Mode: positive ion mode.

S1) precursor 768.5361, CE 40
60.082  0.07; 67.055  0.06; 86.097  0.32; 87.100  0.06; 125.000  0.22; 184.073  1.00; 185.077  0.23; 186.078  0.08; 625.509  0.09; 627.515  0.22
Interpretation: Ion formula probably C43H77NO8P+. What was isolated is the M+2 isotope of that ion. The spectrum may be mixed. Eluted at 6.7 min.

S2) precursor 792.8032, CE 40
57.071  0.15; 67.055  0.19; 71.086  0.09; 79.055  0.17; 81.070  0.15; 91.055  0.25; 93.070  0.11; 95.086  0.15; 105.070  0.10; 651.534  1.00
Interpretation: Fragments with one fitting formula: 105.070 C8H9+, 95.086 C7H11+, 93.070 C7H9+, 91.055 C7H7+, 81.070 C6H9+, 79.055 C6H7+, 71.086 C5H11+, 67.055 C5H7+, 57.071 C4H9+. Often a marker: 91.055 (benzyl or tropylium); isomers are possible. The spectrum may be mixed. Eluted at 9.1 min.

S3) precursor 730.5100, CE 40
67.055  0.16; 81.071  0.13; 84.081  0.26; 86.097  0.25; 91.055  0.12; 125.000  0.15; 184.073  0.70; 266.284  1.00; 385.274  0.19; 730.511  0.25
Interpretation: Fragments with one fitting formula: 91.055 C7H7+, 86.097 C5H12N+, 84.081 C5H10N+, 81.071 C6H9+, 67.055 C5H7+. Often a marker: 84.081 (lysine or pipecolate immonium); isomers are possible. The spectrum may be mixed. Eluted at 7.7 min.

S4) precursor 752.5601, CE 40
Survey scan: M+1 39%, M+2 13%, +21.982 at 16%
55.055  0.10 "C4H7+"; 57.034  0.21 "C3H5O+"; 57.071  0.70 "C4H9+"; 67.055  0.09 "C5H7+"; 69.071  0.11 "C5H9+"; 71.086  0.48 "C5H11+"; 81.070  0.08 "C6H9+"; 85.102  0.30 "C6H13+"; 88.113  0.15 "C5H14N+"; 611.538  1.00 "C41H71O3+"
Interpretation: Likely the lipid PE O-38:5 (C43H78NO7P, [M+H]+). Eluted at 9.0 min.

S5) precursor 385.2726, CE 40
67.055  0.80 "C5H7+"; 79.055  0.73 "C6H7+"; 81.071  0.37 "C6H9+"; 91.055  0.77 "C7H7+"; 93.070  0.50 "C7H9+"; 95.086  0.29 "C7H11+"; 109.102  0.24 "C8H13+"; 178.114  0.20; 289.839  0.20; 385.272  1.00 "C25H37O3+ (precursor)"
Interpretation: Ion formula probably C25H37O3+. This spectrum alone may not be enough to confirm it. Eluted at 8.6 min.

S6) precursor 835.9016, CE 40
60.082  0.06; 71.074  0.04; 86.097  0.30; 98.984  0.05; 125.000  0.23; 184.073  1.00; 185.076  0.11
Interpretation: Fragments with one fitting formula: 86.097 C5H12N+, 60.082 C3H10N+. The spectrum may be mixed. Eluted at 8.4 min.

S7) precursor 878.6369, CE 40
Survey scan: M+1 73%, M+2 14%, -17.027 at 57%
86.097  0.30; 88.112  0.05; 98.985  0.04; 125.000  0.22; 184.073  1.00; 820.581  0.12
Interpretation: Fragments with one fitting formula: 88.112 C5H14N+, 86.097 C5H12N+. Eluted at 7.4 min.

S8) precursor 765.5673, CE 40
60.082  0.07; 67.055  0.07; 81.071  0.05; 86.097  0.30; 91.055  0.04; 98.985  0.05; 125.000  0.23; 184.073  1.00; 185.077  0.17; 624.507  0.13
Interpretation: Fragments with one fitting formula: 86.097 C5H12N+, 67.055 C5H7+, 60.082 C3H10N+. The spectrum may be mixed. Eluted at 6.4 min.

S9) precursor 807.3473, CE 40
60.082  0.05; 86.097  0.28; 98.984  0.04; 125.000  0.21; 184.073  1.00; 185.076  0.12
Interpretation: Fragments with one fitting formula: 86.097 C5H12N+, 60.082 C3H10N+. The spectrum may be mixed. Eluted at 6.3 min.

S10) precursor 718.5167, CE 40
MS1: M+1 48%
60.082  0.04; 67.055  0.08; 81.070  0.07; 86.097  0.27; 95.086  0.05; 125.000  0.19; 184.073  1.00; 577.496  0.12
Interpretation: Formula candidates: C42H73NO6P+ (100% of fragment height). If C42H73NO6P+: fragment formulas: 184.073 C5H15NO4P+, 125.000 C2H6O4P+, 95.086 C7H11+, 86.097 C5H12N+, 81.070 C6H9+, 67.055 C5H7+, 60.082 C3H10N+. Eluted at 6.5 min.

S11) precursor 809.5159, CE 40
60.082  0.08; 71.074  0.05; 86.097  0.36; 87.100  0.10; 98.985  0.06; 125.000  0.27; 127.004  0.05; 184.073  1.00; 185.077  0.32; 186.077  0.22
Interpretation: Fragments with one fitting formula: 86.097 C5H12N+, 60.082 C3H10N+. The spectrum may be mixed. Eluted at 6.5 min.

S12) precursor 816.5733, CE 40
60.082  0.06 "C3H10N+"; 86.097  0.28 "C5H12N+"; 125.000  0.20 "C2H6O4P+"; 184.073  1.00 "C5H15NO4P+"
Interpretation: Ion formula probably C44H83NO10P+. The spectrum may be mixed. Eluted at 7.3 min.

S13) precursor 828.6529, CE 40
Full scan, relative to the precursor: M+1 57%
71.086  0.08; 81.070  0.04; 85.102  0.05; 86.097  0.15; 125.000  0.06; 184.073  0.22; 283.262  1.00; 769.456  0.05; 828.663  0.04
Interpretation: Fragments with one fitting formula: 86.097 C5H12N+, 71.086 C5H11+. Eluted at 7.1 min.

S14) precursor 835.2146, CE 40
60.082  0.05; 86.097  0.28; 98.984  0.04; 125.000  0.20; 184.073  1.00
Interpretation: Fragments with one fitting formula: 86.097 C5H12N+, 60.082 C3H10N+. The spectrum may be mixed. Eluted at 8.5 min.

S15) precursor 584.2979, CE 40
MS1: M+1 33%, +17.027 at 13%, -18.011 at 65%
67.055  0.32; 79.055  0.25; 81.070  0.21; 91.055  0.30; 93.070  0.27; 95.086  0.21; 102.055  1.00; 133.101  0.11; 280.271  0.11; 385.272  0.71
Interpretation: Fragments with one fitting formula: 133.101 C10H13+, 102.055 C4H8NO2+, 95.086 C7H11+, 93.070 C7H9+, 91.055 C7H7+, 81.070 C6H9+, 79.055 C6H7+, 67.055 C5H7+. Often a marker: 91.055 (benzyl or tropylium); isomers are possible. Formula candidates: C29H47NO9P+ (89% of fragment height). Eluted at 8.2 min.

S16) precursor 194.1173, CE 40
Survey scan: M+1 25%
51.961  0.04; 58.066  0.21 "C3H8N+"; 107.050  0.18 "C7H7O+"; 135.044  0.89 "C8H7O2+"; 148.112  0.08 "C10H14N+"; 149.060  0.05 "C9H9O2+"; 176.107  0.07 "C11H14NO+"; 194.117  1.00 "C11H16NO2+ (precursor)"
Interpretation: [M]+ of C11H16NO2; best candidate, uncertain: (4-carboxyphenyl)methyl-trimethylazanium, C[N+](C)(C)Cc1ccc(C(=O)O)cc1. Eluted at 8.9 min.
Chance of each structure for C11H16NO2 [M]+: (4-carboxyphenyl)methyl-trimethylazanium, C[N+](C)(C)Cc1ccc(C(=O)O)cc1: 0.56 | (3-carboxyphenyl)methyl-trimethylazanium, C[N+](C)(C)Cc1cccc(C(=O)O)c1: 0.06 | not listed: 0.38

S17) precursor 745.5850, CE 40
60.082  0.07 "C3H10N+"; 86.097  0.38 "C5H12N+"; 87.100  0.08; 98.984  0.05 "H4O4P+"; 125.000  0.20 "C2H6O4P+"; 127.004  0.04; 184.073  1.00 "C5H15NO4P+"; 185.077  0.34; 186.077  0.23
Interpretation: Ion formula probably C41H82N2O7P+. This spectrum alone may not be enough to confirm it. Eluted at 8.1 min.

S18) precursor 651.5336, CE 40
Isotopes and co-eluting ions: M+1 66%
57.071  0.38 "C4H9+"; 67.055  0.55 "C5H7+"; 79.055  0.49 "C6H7+"; 81.070  0.43 "C6H9+"; 91.055  0.71 "C7H7+"; 93.070  0.34 "C7H9+"; 95.086  0.37 "C7H11+"; 105.070  0.31 "C8H9+"; 117.070  0.25 "C9H9+"; 651.532  1.00 "C43H71O4+ (precursor)"
Interpretation: Ion formula probably C43H71O4+. Eluted at 7.2 min.

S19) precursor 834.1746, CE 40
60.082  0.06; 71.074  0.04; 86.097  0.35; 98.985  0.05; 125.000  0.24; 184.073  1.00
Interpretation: Fragments with one fitting formula: 86.097 C5H12N+, 60.082 C3H10N+. The spectrum may be mixed. Eluted at 8.4 min.

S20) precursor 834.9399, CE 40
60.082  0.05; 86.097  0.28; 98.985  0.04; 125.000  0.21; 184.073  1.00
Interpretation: Fragments with one fitting formula: 86.097 C5H12N+, 60.082 C3H10N+. The spectrum may be mixed. Eluted at 8.4 min.

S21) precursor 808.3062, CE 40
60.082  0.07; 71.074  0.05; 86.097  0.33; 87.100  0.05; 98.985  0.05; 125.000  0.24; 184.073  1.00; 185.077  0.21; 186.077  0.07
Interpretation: Fragments with one fitting formula: 86.097 C5H12N+, 60.082 C3H10N+. The spectrum may be mixed. Eluted at 6.3 min.

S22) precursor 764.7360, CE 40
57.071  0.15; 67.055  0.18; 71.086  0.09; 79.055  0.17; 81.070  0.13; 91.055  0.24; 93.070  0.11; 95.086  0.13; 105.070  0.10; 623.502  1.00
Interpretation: Fragments with one fitting formula: 105.070 C8H9+, 95.086 C7H11+, 93.070 C7H9+, 91.055 C7H7+, 81.070 C6H9+, 79.055 C6H7+, 71.086 C5H11+, 67.055 C5H7+, 57.071 C4H9+. Often a marker: 91.055 (benzyl or tropylium); isomers are possible. The spectrum may be mixed. Eluted at 6.9 min.

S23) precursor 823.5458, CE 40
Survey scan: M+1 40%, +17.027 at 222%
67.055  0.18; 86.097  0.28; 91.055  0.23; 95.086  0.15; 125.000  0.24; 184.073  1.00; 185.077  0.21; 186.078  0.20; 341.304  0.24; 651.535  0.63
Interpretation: Fragments with one fitting formula: 95.086 C7H11+, 91.055 C7H7+, 86.097 C5H12N+, 67.055 C5H7+. Often a marker: 91.055 (benzyl or tropylium); isomers are possible. Eluted at 6.9 min.

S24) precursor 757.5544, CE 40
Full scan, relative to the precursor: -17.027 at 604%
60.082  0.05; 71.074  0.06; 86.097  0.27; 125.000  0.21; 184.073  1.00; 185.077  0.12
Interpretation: [M+H]+ of PC 34:3, C42H78NO8P. What was isolated is the M+1 isotope of that ion. Eluted at 6.3 min.

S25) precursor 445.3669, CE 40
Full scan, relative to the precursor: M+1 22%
55.055  0.37 "C4H7+"; 57.071  0.34 "C4H9+"; 69.071  0.68 "C5H9+"; 79.055  0.31 "C6H7+"; 81.070  0.59 "C6H9+"; 83.086  0.27 "C6H11+"; 95.086  0.49 "C7H11+"; 109.101  0.30 "C8H13+"; 139.075  1.00 "C8H11O2+"; 445.368  0.53 "C29H49O3+ (precursor)"
Interpretation: Ion formula probably C29H49O3+. Eluted at 7.1 min.

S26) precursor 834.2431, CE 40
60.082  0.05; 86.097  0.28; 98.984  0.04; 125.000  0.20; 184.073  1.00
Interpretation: Fragments with one fitting formula: 86.097 C5H12N+, 60.082 C3H10N+. The spectrum may be mixed. Eluted at 8.4 min.

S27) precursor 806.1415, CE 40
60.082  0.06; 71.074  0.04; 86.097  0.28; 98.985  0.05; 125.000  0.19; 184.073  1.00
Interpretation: Fragments with one fitting formula: 86.097 C5H12N+, 60.082 C3H10N+. The spectrum may be mixed. Eluted at 6.4 min.

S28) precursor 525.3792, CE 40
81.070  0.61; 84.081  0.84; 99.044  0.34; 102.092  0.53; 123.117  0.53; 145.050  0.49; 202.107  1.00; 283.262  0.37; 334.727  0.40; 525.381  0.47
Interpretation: Fragments with one fitting formula: 123.117 C9H15+, 84.081 C5H10N+, 81.070 C6H9+. Often a marker: 84.081 (lysine or pipecolate immonium); isomers are possible. The spectrum may be mixed. Eluted at 6.3 min.

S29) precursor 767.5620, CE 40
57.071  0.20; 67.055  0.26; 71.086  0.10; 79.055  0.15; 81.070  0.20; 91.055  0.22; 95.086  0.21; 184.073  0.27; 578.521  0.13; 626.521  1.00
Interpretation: Fragments with one fitting formula: 95.086 C7H11+, 91.055 C7H7+, 81.070 C6H9+, 79.055 C6H7+, 71.086 C5H11+, 67.055 C5H7+, 57.071 C4H9+. Often a marker: 91.055 (benzyl or tropylium); isomers are possible. The spectrum may be mixed. Eluted at 7.3 min.

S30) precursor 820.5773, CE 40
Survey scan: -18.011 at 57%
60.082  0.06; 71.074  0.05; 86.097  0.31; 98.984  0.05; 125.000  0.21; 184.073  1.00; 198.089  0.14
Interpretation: Fragments with one fitting formula: 86.097 C5H12N+, 60.082 C3H10N+. Eluted at 6.4 min.

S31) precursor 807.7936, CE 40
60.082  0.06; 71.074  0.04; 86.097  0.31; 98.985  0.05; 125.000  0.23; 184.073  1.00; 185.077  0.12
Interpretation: Fragments with one fitting formula: 86.097 C5H12N+, 60.082 C3H10N+. The spectrum may be mixed. Eluted at 6.4 min.

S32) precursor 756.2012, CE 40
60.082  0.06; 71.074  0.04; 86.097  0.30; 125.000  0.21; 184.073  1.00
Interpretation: Fragments with one fitting formula: 86.097 C5H12N+, 60.082 C3H10N+. The spectrum may be mixed. Eluted at 6.3 min.

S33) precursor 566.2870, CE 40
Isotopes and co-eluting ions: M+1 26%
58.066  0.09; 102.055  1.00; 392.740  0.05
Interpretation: Fragments with one fitting formula: 102.055 C4H8NO2+, 58.066 C3H8N+. Formula candidates: C29H45NO8P+ (74% of fragment height). Eluted at 8.3 min.

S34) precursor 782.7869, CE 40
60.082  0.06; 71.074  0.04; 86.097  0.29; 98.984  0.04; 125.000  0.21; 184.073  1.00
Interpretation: Fragments with one fitting formula: 86.097 C5H12N+, 60.082 C3H10N+. The spectrum may be mixed. Eluted at 6.9 min.

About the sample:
Species: Mus musculus
Instrument: Thermo Q Exactive Plus Orbitrap
Treatment: sham surgery (control)
Method: positive ion mode, reversed phase C18
Genotype: Fgf21 floxed control (wild type)
Material: heart
Time: 3 days post-surgery
This injection: surgery: Sham
Title: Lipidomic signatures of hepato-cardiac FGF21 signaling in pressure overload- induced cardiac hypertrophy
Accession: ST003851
